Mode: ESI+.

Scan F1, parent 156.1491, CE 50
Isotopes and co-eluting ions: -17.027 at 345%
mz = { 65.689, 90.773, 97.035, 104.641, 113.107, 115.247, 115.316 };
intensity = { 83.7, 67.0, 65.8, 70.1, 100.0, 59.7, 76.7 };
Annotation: Composition C8H18N3+; not identified further. This scan alone may not settle the call. Some main peaks are unassigned, so the spectrum may be mixed. RT = 13.6 min

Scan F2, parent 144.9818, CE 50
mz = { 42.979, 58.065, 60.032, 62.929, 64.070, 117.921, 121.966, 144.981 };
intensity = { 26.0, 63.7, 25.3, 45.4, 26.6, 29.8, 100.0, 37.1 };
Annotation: Reads as inorganic or metal-containing ion. (p = 0.65) The spectrum may be mixed. RT = 13.6 min

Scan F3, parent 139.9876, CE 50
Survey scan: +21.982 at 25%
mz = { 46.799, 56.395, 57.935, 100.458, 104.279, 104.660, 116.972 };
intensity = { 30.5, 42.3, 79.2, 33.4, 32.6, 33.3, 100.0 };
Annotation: Reads as inorganic or metal-containing ion. (p = 0.80). RT = 13.7 min

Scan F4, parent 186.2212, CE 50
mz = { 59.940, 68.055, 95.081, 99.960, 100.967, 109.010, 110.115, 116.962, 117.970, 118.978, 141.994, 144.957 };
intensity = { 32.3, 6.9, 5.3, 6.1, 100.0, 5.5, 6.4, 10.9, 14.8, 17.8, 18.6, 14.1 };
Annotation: Tentative composition C12H28N+. This spectrum alone may not be enough to confirm it. Some main peaks are unassigned, so the spectrum may be mixed. The spectrum may be mixed. RT = 13.7 min

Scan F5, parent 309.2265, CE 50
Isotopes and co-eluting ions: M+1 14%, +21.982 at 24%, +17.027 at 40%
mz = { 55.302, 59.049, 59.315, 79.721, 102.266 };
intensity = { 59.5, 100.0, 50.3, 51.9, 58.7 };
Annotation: Tentative composition C15H33O6+. This scan alone may not settle the call. Some main peaks are unassigned, so the spectrum may be mixed. RT = 13.7 min

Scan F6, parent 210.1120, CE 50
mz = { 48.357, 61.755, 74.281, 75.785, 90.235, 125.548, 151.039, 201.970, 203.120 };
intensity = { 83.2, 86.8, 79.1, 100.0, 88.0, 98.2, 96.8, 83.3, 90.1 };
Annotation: Tentative composition C11H16NO3+. Some main peaks are unassigned, so the spectrum may be mixed. The spectrum may be mixed. RT = 13.8 min

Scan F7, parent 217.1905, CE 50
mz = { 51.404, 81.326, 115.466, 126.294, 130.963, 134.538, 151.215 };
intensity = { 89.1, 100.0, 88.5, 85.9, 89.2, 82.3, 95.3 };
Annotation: Tentative composition C11H25N2O2+. This ion alone may not settle the call. Some main peaks are unassigned, so the spectrum may be mixed. The spectrum may be mixed. RT = 13.8 min

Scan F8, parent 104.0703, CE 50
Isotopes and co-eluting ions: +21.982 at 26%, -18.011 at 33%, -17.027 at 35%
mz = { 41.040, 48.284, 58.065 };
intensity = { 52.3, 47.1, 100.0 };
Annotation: Composition C4H10NO2+; not identified further. This scan alone may not settle the call. (p = 0.98). RT = 13.8 min.
Assigned peaks: 58.065 = C3H8N+ (loss of CH2O2)

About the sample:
Acquired on: Thermo Orbitrap Exploris 240
Run type: blank
Data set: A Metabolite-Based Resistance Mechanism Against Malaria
